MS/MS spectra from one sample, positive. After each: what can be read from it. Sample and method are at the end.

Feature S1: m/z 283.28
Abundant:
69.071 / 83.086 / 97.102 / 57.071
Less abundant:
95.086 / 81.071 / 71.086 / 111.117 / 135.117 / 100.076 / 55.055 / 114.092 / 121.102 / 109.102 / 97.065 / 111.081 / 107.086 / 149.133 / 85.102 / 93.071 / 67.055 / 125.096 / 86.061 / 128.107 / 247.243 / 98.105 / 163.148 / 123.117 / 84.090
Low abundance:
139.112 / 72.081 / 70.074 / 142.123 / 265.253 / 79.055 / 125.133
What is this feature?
Fragments with one fitting formula: 83.086 C6H11+, 81.071 C6H9+, 79.055 C6H7+, 72.081 C4H10N+, 71.086 C5H11+, 69.071 C5H9+, 67.055 C5H7+, 57.071 C4H9+, 55.055 C4H7+. Observed at 438 s.

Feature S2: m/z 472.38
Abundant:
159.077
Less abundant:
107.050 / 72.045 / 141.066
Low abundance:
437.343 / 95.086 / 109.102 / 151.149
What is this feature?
Fragments with one fitting formula: 159.077 C6H11N2O3+, 141.066 C6H9N2O2+, 107.050 C7H7O+, 95.086 C7H11+, 72.045 C3H6NO+. Observed at 440 s.

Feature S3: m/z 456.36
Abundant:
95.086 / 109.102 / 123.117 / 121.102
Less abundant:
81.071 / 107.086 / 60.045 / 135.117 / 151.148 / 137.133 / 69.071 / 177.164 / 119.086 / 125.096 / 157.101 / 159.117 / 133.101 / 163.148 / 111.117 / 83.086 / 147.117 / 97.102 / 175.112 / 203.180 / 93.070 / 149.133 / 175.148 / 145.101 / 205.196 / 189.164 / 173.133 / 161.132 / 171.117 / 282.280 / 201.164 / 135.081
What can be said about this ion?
Fragments with one fitting formula: 173.133 C13H17+, 171.117 C13H15+, 163.148 C12H19+, 161.132 C12H17+, 159.117 C12H15+, 157.101 C12H13+, 151.148 C11H19+, 149.133 C11H17+, 147.117 C11H15+, 145.101 C11H13+, 137.133 C10H17+, 135.117 C10H15+, 135.081 C9H11O+, 133.101 C10H13+, 125.096 C8H13O+, 123.117 C9H15+, 119.086 C9H11+, 111.117 C8H15+, 109.102 C8H13+, 107.086 C8H11+, 97.102 C7H13+, 95.086 C7H11+, 93.070 C7H9+, 83.086 C6H11+, 81.071 C6H9+, 69.071 C5H9+, 60.045 C2H6NO+. Observed at 440 s.

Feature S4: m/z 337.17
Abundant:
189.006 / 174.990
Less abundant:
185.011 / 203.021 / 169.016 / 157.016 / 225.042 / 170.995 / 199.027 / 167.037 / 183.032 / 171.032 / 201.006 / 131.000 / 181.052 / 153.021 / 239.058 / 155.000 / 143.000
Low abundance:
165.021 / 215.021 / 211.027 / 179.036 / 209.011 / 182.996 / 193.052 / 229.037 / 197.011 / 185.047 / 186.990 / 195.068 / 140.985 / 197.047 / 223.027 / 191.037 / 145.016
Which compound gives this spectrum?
Probably not a sample metabolite as such: nickel adduct ion, NiC15H35O2S+. Observed at 441 s.

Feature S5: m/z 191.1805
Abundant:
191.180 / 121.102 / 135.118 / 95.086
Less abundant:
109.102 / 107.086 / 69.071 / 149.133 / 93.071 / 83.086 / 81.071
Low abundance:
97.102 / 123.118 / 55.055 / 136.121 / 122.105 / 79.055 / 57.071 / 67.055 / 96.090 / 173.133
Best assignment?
Fragments with one fitting formula: 149.133 C11H17+, 135.118 C10H15+, 123.118 C9H15+, 109.102 C8H13+, 107.086 C8H11+, 97.102 C7H13+, 95.086 C7H11+, 93.071 C7H9+, 83.086 C6H11+, 81.071 C6H9+, 79.055 C6H7+, 55.055 C4H7+. Observed at 443 s.

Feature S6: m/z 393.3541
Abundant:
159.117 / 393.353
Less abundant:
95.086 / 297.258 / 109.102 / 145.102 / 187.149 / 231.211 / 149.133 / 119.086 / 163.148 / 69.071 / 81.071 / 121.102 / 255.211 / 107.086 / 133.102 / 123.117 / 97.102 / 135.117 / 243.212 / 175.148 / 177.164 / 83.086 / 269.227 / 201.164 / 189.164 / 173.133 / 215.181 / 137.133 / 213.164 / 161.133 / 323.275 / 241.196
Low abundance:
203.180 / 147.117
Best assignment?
Fragments with one fitting formula: 173.133 C13H17+, 163.148 C12H19+, 161.133 C12H17+, 159.117 C12H15+, 149.133 C11H17+, 147.117 C11H15+, 145.102 C11H13+, 137.133 C10H17+, 135.117 C10H15+, 133.102 C10H13+, 123.117 C9H15+, 119.086 C9H11+, 109.102 C8H13+, 107.086 C8H11+, 97.102 C7H13+, 95.086 C7H11+, 83.086 C6H11+, 81.071 C6H9+, 69.071 C5H9+. Observed at 443 s.

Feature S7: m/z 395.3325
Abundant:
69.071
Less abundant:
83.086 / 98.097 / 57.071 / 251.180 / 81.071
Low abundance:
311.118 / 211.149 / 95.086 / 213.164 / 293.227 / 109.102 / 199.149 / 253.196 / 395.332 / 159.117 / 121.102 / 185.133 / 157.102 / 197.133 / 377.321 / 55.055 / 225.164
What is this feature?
Fragments with one fitting formula: 159.117 C12H15+, 109.102 C8H13+, 98.097 C6H12N+, 95.086 C7H11+, 83.086 C6H11+, 81.071 C6H9+, 69.071 C5H9+, 57.071 C4H9+. Observed at 443 s.

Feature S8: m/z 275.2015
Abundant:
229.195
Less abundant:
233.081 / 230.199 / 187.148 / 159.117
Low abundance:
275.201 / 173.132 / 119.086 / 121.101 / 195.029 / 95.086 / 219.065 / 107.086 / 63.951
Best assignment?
Fragments with one fitting formula: 173.132 C13H17+, 159.117 C12H15+, 119.086 C9H11+. Observed at 443 s.

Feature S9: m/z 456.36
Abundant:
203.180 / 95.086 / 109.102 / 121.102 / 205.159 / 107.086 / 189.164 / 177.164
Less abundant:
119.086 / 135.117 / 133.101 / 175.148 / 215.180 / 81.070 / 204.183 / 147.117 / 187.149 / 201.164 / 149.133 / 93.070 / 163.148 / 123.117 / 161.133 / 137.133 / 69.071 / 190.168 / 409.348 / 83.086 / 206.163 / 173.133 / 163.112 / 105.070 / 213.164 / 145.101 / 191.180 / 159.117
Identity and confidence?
Fragments with one fitting formula: 173.133 C13H17+, 163.148 C12H19+, 161.133 C12H17+, 159.117 C12H15+, 149.133 C11H17+, 147.117 C11H15+, 145.101 C11H13+, 137.133 C10H17+, 135.117 C10H15+, 133.101 C10H13+, 123.117 C9H15+, 119.086 C9H11+, 109.102 C8H13+, 107.086 C8H11+, 105.070 C8H9+, 95.086 C7H11+, 93.070 C7H9+, 83.086 C6H11+, 81.070 C6H9+, 69.071 C5H9+. Observed at 445 s.

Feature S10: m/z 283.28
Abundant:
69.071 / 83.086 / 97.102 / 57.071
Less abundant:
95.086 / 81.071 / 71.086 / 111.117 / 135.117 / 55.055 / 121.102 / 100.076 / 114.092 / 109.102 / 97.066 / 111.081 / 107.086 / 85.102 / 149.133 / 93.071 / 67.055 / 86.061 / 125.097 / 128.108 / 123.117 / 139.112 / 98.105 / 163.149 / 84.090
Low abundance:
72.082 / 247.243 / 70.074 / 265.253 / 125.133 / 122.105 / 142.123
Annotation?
Fragments with one fitting formula: 83.086 C6H11+, 81.071 C6H9+, 72.082 C4H10N+, 71.086 C5H11+, 69.071 C5H9+, 67.055 C5H7+, 57.071 C4H9+, 55.055 C4H7+. Observed at 445 s.

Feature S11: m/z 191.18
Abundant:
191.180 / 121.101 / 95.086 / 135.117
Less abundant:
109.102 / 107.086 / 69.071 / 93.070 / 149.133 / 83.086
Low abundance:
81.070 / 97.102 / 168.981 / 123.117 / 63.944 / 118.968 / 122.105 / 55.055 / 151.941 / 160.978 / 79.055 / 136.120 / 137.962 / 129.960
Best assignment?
Fragments with one fitting formula: 149.133 C11H17+, 135.117 C10H15+, 123.117 C9H15+, 109.102 C8H13+, 107.086 C8H11+, 97.102 C7H13+, 95.086 C7H11+, 93.070 C7H9+, 83.086 C6H11+, 81.070 C6H9+, 79.055 C6H7+, 69.071 C5H9+, 55.055 C4H7+. Observed at 447 s.

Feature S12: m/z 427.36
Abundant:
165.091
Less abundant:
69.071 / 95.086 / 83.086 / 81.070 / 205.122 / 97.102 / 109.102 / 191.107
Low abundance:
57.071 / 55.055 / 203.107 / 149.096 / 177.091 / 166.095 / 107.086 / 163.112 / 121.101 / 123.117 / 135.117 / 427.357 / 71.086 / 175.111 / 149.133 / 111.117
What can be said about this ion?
Fragments with one fitting formula: 135.117 C10H15+, 123.117 C9H15+, 109.102 C8H13+, 107.086 C8H11+, 97.102 C7H13+, 95.086 C7H11+, 83.086 C6H11+, 81.070 C6H9+, 69.071 C5H9+, 57.071 C4H9+, 55.055 C4H7+. Observed at 447 s.

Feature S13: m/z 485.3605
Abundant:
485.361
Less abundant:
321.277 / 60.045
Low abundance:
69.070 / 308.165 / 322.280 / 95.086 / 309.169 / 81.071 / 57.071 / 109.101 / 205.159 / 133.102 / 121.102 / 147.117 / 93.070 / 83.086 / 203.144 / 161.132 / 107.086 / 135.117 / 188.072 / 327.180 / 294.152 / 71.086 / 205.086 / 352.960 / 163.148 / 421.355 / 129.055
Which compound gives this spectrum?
Fragments with one fitting formula: 163.148 C12H19+, 147.117 C11H15+, 135.117 C10H15+, 133.102 C10H13+, 109.101 C8H13+, 107.086 C8H11+, 95.086 C7H11+, 93.070 C7H9+, 83.086 C6H11+, 81.071 C6H9+, 71.086 C5H11+, 69.070 C5H9+, 60.045 C2H6NO+, 57.071 C4H9+. Observed at 447 s.

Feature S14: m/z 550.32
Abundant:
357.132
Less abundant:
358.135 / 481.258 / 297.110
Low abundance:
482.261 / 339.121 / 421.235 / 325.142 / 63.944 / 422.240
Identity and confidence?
Tentatively C=C(C)C(CC=C(C)C)CC1(CC=C(C)C)C(=O)C2=C(OC(C)C(C)C2=O)C(C(CCC)CC(=O)O)=C1O or a related isomer (C32H46O6, [M+Na]+). The selected precursor is its M+1 isotope peak. Observed at 448 s.

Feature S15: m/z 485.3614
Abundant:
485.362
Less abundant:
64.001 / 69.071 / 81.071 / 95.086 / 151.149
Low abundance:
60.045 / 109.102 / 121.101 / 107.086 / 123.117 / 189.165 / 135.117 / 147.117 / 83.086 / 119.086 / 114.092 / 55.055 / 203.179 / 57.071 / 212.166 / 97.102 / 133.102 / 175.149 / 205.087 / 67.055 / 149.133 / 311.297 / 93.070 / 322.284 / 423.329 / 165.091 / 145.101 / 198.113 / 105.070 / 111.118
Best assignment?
Fragments with one fitting formula: 151.149 C11H19+, 149.133 C11H17+, 147.117 C11H15+, 145.101 C11H13+, 135.117 C10H15+, 133.102 C10H13+, 123.117 C9H15+, 119.086 C9H11+, 114.092 C6H12NO+, 111.118 C8H15+, 109.102 C8H13+, 107.086 C8H11+, 105.070 C8H9+, 97.102 C7H13+, 95.086 C7H11+, 93.070 C7H9+, 83.086 C6H11+, 81.071 C6H9+, 69.071 C5H9+, 67.055 C5H7+, 60.045 C2H6NO+, 57.071 C4H9+, 55.055 C4H7+. Observed at 448 s.

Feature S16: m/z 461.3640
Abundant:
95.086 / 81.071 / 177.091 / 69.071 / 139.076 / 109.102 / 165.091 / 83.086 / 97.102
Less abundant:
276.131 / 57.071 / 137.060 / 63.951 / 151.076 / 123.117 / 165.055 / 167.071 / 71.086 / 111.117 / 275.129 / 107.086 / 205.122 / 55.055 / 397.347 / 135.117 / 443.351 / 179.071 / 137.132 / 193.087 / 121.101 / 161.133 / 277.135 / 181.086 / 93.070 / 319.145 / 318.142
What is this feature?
Fragments with one fitting formula: 161.133 C12H17+, 137.132 C10H17+, 135.117 C10H15+, 123.117 C9H15+, 111.117 C8H15+, 109.102 C8H13+, 107.086 C8H11+, 97.102 C7H13+, 95.086 C7H11+, 93.070 C7H9+, 83.086 C6H11+, 81.071 C6H9+, 71.086 C5H11+, 69.071 C5H9+, 57.071 C4H9+, 55.055 C4H7+. Observed at 449 s.

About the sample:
Organism or sample type: Euphorbiaceae
Acquired on: Q-Exactive Plus
Preparation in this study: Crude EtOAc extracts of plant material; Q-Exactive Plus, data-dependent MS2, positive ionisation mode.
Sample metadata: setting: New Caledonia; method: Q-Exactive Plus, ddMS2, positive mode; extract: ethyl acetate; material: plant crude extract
Dataset: New Caledonian Euphorbiaceae part1
Keywords: euphorbiaceae, new-caledonia
Repository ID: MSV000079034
